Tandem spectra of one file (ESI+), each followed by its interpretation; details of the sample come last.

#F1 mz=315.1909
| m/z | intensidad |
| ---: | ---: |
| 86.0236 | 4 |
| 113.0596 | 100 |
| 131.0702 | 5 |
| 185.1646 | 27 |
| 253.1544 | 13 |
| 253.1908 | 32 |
Likely formula C15H26N2O5 ([M+H]+, ion C15H27N2O5+). A better scan would help confirm this. (p = 0.87). Elutes at 177 s.
Peak formulas, by exact mass: 86.0236: C3H4NO2+ | 113.0596: C6H9O2+ | 131.0702: C6H11O3+ | 185.1646: C10H21N2O+ | 253.1544: C13H21N2O3+ (loss of C2H6O2) | 253.1908: C14H25N2O2+ (loss of CH2O3)

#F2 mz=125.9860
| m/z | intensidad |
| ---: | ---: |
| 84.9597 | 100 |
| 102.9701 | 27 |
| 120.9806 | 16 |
Reads as calcium adduct ion (CaC3H4NO2+). (p = 0.65). Elutes at 163 s.

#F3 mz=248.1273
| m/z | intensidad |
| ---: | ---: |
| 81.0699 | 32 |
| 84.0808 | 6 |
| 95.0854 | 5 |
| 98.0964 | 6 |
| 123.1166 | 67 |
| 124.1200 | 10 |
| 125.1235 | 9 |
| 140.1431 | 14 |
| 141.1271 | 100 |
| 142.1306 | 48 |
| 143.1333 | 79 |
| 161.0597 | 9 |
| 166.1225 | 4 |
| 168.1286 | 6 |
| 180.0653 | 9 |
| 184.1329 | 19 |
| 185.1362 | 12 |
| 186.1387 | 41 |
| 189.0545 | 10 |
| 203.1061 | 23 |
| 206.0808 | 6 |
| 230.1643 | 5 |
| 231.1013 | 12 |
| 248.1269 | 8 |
Tentative composition C14H18NO3+. Elutes at 172 s.

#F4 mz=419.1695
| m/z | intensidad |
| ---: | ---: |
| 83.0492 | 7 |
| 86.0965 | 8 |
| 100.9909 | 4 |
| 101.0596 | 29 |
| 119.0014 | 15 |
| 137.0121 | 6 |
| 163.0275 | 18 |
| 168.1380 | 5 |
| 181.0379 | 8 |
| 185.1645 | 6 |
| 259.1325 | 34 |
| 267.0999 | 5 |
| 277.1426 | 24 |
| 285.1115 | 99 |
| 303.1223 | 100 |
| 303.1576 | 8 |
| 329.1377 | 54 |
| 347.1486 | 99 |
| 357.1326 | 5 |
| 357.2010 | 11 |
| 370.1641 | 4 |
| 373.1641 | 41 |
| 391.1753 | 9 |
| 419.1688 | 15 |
Mass differences fit CH2O2 to 373.1641. By mass alone: 168.1380 C10H18NO+, 101.0596 C5H9O2+, 86.0965 C5H12N+, 83.0492 C5H7O+. Elutes at 162 s.

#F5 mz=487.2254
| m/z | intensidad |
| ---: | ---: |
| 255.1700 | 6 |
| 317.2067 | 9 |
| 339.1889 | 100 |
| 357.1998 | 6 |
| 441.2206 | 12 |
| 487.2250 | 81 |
Mass differences fit CH2O2 to 441.2206. Formula candidates: C20H36N2NaO10+ (score 0.62, explains 100%). The first would be C20H36N2O10 as [M+Na]+. Assuming C20H36N2NaO10+: assigned ions: 441.2206 C19H34N2NaO8+, 357.1998 C15H30N2NaO6+, 339.1889 C15H28N2NaO5+, 317.2067 C15H29N2O5+, 255.1700 C13H23N2O3+. Elutes at 176 s.

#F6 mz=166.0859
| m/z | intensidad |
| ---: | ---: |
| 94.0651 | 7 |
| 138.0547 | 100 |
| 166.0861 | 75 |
[M+H]+ of C9H11NO2; best candidate, uncertain: benzocaine, CCOC(=O)c1ccc(N)cc1. (p = 0.67). Elutes at 173 s.
Peak formulas, by exact mass: 94.0651: C6H8N+ (loss of C3H4O2) | 138.0547: C7H8NO2+ (loss of C2H4) | 166.0861: C9H12NO2+ precursor
Candidates for C9H11NO2 [M+H]+, with the chance of each: benzocaine, CCOC(=O)c1ccc(N)cc1 (0.67) | Ethyl 3-aminobenzoate, CCOC(=O)c1cccc(N)c1 (0.10) | none of these (0.23)

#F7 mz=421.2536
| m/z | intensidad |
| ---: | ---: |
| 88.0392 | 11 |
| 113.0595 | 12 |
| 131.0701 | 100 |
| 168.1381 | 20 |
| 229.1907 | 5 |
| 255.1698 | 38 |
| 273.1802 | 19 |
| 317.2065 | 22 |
Likely formula C19H36N2O8 ([M+H]+, ion C19H37N2O8+). Likely class: Carboxylic acids and derivatives. A better scan would help confirm this. (p = 0.82). Elutes at 186 s.
Peak formulas, by exact mass: 88.0392: C3H6NO2+ | 113.0595: C6H9O2+ | 131.0701: C6H11O3+ | 168.1381: C10H18NO+ | 229.1907: C12H25N2O2+ | 255.1698: C13H23N2O3+ | 273.1802: C13H25N2O4+ | 317.2065: C15H29N2O5+

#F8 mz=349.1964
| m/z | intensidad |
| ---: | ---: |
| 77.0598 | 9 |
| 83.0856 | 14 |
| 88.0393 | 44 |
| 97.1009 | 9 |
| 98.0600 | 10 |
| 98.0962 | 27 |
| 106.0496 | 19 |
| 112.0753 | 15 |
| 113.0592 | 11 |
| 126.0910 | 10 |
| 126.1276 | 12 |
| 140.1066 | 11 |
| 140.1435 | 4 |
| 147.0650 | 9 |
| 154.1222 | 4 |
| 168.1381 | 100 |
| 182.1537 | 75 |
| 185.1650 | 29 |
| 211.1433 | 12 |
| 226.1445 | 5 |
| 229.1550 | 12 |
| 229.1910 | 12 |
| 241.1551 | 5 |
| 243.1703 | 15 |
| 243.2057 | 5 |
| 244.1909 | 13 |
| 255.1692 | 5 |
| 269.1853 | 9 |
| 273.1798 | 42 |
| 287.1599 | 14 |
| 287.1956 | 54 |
Formula candidates: C15H29N2O7+ (score 0.71, explains 100%). Assuming C15H29N2O7+: main product ions: 287.1956 C14H27N2O4+, 287.1599 C13H23N2O5+, 273.1798 C13H25N2O4+, 269.1853 C14H25N2O3+, 255.1692 C13H23N2O3+, 244.1909 C13H26NO3+, 243.2057 C13H27N2O2+, 243.1703 C12H23N2O3+, 241.1551 C12H21N2O3+, 229.1910 C12H25N2O2+, 229.1550 C11H21N2O3+, 211.1433 C11H19N2O2+, 185.1650 C10H21N2O+, 182.1537 C11H20NO+, 168.1381 C10H18NO+, 154.1222 C9H16NO+, 147.0650 C6H11O4+, 140.1435 C9H18N+, 140.1066 C8H14NO+, 126.1276 C8H16N+, 126.0910 C7H12NO+, 113.0592 C6H9O2+, 112.0753 C6H10NO+, 106.0496 C3H8NO3+, 98.0962 C6H12N+, 98.0600 C5H8NO+, 97.1009 C7H13+, 88.0393 C3H6NO2+, 83.0856 C6H11+, 77.0598 C3H9O2+. Elutes at 168 s.

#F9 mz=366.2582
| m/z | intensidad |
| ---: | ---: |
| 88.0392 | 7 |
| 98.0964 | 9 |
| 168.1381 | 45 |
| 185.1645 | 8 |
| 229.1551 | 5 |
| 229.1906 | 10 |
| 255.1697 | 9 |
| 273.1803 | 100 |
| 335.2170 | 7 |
By mass alone: 168.1381 C10H18NO+, 98.0964 C6H12N+, 88.0392 C3H6NO2+. Elutes at 162 s.

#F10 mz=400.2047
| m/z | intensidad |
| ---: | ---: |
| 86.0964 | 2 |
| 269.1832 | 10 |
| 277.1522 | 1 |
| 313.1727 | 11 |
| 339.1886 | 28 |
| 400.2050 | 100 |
Tentative composition C16H31N3NaO7+. Likely class: Carboxylic acids and derivatives. Another ion of the same compound would help confirm this. (p = 0.76). Elutes at 168 s.
Peak formulas, by exact mass: 86.0964: C5H12N+ | 269.1832: C12H26N2NaO3+ | 277.1522: C13H22N2NaO3+ | 313.1727: C13H26N2NaO5+ (loss of C3H5NO2) | 339.1886: C15H28N2NaO5+ (loss of CH3NO2) | 400.2050: C16H31N3NaO7+ precursor

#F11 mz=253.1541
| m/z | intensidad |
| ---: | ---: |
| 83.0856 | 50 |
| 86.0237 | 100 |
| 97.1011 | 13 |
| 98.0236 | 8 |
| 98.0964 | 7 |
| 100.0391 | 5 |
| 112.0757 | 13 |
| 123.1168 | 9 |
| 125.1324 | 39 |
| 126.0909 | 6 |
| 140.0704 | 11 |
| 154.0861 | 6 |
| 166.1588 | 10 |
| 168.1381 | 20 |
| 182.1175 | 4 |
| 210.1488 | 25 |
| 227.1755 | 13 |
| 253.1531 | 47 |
Mass differences fit HNCO to 210.1488. Formula candidates: C13H21N2O3+ (score 0.70, explains 95%). The first would be C13H20N2O3 as [M+H]+. Assuming C13H21N2O3+: fragment formulas: 210.1488 C12H20NO2+, 182.1175 C10H16NO2+, 168.1381 C10H18NO+, 166.1588 C11H20N+, 154.0861 C8H12NO2+, 140.0704 C7H10NO2+, 126.0909 C7H12NO+, 125.1324 C9H17+, 123.1168 C9H15+, 112.0757 C6H10NO+, 100.0391 C4H6NO2+, 98.0964 C6H12N+, 98.0236 C4H4NO2+, 97.1011 C7H13+, 86.0237 C3H4NO2+, 83.0856 C6H11+. Elutes at 157 s.

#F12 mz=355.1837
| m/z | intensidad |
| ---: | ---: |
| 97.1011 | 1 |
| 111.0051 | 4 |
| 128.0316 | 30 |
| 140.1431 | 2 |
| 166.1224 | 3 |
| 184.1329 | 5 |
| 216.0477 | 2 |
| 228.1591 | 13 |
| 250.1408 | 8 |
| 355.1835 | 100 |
By mass alone: 166.1224 C10H16NO+, 140.1431 C9H18N+. Elutes at 178 s.

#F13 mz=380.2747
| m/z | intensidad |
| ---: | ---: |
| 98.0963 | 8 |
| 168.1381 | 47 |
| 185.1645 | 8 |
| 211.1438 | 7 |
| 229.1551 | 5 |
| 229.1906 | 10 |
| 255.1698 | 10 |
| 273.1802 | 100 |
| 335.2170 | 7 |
By mass alone: 168.1381 C10H18NO+, 98.0963 C6H12N+. Elutes at 161 s.

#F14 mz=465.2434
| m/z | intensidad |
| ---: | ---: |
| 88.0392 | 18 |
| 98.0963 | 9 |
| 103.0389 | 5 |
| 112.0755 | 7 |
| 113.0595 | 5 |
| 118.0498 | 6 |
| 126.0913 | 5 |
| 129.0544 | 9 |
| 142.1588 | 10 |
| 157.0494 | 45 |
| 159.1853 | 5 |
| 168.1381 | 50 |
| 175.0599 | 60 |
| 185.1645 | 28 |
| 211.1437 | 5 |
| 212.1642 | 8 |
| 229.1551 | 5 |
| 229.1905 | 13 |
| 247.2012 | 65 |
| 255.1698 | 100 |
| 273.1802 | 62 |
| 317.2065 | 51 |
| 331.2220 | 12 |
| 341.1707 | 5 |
Formula candidates: C20H37N2O10+ (score 0.69, explains 98%). Assuming C20H37N2O10+: main product ions: 331.2220 C16H31N2O5+, 317.2065 C15H29N2O5+, 273.1802 C13H25N2O4+, 255.1698 C13H23N2O3+, 247.2012 C12H27N2O3+, 229.1905 C12H25N2O2+, 229.1551 C11H21N2O3+, 212.1642 C12H22NO2+, 211.1437 C11H19N2O2+, 185.1645 C10H21N2O+, 175.0599 C7H11O5+, 168.1381 C10H18NO+, 159.1853 C9H23N2+, 157.0494 C7H9O4+, 142.1588 C9H20N+, 129.0544 C6H9O3+, 126.0913 C7H12NO+, 118.0498 C4H8NO3+, 113.0595 C6H9O2+, 112.0755 C6H10NO+, 103.0389 C4H7O3+, 98.0963 C6H12N+, 88.0392 C3H6NO2+. Elutes at 175 s.

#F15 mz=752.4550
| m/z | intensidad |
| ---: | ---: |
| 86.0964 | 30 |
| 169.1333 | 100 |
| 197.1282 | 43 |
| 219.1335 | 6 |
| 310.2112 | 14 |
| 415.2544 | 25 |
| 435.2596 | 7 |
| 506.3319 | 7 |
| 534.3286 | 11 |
By mass alone: 169.1333 C9H17N2O+, 86.0964 C5H12N+. Often a marker: 86.0964 (leucine or isoleucine immonium); isomers are possible. Elutes at 186 s.

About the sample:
Sample origin: Homo sapiens
Mass spectrometer: Q Exactive
Extract: methanol-water (1:1)
Method: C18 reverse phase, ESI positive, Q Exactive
Material: tooth powder
Clinical group: no disease reported
Dataset: phase2 1000 teeth
